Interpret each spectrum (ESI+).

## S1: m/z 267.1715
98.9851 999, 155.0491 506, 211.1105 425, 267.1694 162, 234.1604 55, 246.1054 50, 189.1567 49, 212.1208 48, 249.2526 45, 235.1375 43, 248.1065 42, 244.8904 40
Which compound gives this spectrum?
Tentative composition C12H28O4P+. A better scan would help confirm this. Observed at 5.8 min.
Ranked candidates for C12H27O4P [M+H]+: Tributyl phosphate, CCCCOP(=O)(OCCCC)OCCCC: 0.22; none of these: 0.78
Annotated peaks: m/z 98.9851 H4O4P+ (loss of C12H24); m/z 211.1105 C8H20O4P+ (loss of C4H8); m/z 267.1694 C12H28O4P+ precursor

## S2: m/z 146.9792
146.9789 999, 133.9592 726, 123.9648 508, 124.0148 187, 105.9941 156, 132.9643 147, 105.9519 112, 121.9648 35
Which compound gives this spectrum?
Reads as inorganic or metal-containing ion. Observed at 6.0 min.

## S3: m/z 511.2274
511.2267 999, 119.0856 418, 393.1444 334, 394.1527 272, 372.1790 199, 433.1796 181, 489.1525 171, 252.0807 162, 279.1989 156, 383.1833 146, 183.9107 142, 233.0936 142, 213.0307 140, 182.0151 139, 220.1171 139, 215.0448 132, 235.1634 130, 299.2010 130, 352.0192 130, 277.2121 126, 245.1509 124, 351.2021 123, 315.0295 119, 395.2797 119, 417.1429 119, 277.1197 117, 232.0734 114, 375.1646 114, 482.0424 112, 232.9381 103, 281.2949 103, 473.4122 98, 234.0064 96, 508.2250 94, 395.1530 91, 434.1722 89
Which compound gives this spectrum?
Tentative composition C29H36O6P+. A better scan would help confirm this. Observed at 5.8 min.

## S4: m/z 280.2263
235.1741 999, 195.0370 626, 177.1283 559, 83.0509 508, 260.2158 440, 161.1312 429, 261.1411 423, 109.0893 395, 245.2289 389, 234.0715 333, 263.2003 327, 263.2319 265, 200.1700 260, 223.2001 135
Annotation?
Tentative composition C17H30NO2+. A better scan would help confirm this. Observed at 5.8 min.

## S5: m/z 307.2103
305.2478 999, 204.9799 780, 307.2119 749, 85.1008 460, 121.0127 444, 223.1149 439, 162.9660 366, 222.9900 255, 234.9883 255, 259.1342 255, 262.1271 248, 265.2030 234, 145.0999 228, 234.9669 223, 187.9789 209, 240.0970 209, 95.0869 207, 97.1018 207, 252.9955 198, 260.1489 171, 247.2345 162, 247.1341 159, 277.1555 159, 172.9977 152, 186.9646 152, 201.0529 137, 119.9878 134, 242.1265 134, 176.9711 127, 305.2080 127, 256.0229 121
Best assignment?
Small ions: 97.1018 C7H13+, 85.1008 C6H13+. Observed at 6.7 min.

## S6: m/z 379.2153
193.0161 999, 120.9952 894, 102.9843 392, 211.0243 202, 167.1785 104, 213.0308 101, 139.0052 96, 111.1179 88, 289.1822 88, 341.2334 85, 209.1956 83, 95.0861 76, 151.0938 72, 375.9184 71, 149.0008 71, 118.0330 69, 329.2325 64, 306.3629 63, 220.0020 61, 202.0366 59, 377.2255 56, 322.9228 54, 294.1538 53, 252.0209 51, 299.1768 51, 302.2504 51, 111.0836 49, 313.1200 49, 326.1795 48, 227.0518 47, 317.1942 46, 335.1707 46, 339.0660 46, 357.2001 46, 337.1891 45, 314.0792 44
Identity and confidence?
Small ions: 167.1785 C12H23+, 111.1179 C8H15+, 95.0861 C7H11+. Ranked ion formulas (unconfirmed): C18H35O6S+ (58% of fragment height). Observed at 6.5 min.

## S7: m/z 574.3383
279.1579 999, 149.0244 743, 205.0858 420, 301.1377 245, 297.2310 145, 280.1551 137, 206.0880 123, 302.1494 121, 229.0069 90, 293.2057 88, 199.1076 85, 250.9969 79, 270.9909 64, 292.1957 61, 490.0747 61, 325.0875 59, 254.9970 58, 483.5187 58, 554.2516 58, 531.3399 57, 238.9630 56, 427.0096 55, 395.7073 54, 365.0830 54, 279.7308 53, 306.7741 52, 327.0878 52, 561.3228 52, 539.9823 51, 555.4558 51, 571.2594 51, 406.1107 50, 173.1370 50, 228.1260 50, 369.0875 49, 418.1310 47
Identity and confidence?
Tentative composition C32H48NO8+. Observed at 6.2 min.
Annotated peaks: m/z 205.0858 C12H13O3+; m/z 279.1579 C16H23O4+; m/z 280.1551 C15H22NO4+; m/z 302.1494 C18H22O4+•

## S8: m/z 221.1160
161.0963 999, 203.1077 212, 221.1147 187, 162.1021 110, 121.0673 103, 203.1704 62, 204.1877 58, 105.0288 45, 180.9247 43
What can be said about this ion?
Tentative composition C13H17O3+. This ion alone may not settle the call. Observed at 6.0 min.
Annotated peaks: m/z 161.0963 C11H13O+ (loss of C2H4O2); m/z 203.1077 C13H15O2+ (loss of H2O); m/z 221.1147 C13H17O3+ precursor

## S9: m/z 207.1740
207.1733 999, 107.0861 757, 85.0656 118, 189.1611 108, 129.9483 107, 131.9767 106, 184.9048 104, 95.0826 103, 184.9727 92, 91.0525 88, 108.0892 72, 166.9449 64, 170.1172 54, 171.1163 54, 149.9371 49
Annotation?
Tentative composition C14H23O+. Observed at 5.9 min.
Annotated peaks: m/z 85.0656 C5H9O+ (loss of C9H14); m/z 107.0861 C8H11+ (loss of C6H12O); m/z 207.1733 C14H23O+ precursor

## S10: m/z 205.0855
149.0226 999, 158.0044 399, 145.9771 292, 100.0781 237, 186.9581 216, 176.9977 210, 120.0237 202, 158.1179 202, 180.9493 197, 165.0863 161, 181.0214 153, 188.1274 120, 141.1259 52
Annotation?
Tentative composition C12H13O3+. A better scan would help confirm this. Much of the strong signal is not assigned to this ion. Observed at 6.2 min.

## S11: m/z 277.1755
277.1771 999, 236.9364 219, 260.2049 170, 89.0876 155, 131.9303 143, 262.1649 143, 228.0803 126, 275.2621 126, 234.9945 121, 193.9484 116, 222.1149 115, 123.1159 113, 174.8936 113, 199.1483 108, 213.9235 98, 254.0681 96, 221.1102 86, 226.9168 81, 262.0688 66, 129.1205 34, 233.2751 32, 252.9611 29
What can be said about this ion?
Tentative composition C15H26NaO3+. A better scan would help confirm this. Observed at 6.1 min.

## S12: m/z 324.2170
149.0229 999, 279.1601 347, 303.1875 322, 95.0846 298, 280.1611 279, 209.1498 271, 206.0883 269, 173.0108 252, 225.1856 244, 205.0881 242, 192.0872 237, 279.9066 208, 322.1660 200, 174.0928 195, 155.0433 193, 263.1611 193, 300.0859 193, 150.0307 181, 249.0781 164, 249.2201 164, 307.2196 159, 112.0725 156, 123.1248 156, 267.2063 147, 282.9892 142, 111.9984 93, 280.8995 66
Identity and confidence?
Tentative composition C18H30NO4+. Observed at 6.1 min.

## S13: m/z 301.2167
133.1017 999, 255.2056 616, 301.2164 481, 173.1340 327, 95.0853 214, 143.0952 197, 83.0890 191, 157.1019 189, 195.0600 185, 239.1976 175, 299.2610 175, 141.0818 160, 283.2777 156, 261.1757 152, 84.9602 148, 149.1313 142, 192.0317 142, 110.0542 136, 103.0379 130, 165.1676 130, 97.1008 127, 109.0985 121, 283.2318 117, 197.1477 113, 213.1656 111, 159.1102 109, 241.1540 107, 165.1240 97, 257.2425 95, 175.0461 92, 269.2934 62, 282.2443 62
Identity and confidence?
Composition C20H29O2+; not identified further. Observed at 6.4 min.

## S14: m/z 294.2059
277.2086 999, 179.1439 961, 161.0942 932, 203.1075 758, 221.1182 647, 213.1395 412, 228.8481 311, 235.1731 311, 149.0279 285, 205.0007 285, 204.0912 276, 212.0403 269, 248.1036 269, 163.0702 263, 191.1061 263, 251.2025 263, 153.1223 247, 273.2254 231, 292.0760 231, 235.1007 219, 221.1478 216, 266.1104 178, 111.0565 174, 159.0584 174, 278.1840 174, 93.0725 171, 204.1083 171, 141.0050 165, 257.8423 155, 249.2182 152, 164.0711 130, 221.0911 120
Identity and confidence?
Tentative composition C17H28NO3+. Much of the strong signal is not assigned to this ion. Observed at 6.0 min.

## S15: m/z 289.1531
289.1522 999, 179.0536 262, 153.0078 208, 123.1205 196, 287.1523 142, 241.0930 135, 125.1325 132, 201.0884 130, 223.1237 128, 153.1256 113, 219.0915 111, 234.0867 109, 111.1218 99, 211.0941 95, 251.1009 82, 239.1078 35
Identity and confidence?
Tentative composition C12H27NaO4P+. This ion alone may not settle the call. Observed at 5.7 min.

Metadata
Source: Homo sapiens
Mass spectrometer: maXis
Preparation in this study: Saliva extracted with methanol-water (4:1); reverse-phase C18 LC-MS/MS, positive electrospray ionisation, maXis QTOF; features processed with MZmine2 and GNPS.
Extract: methanol-water (4:1)
Clinical group: severe dental caries
Dentition stage: Mixed
Material: saliva
Method: C18 reverse phase, ESI positive, maXis
Data set: Children Saliva
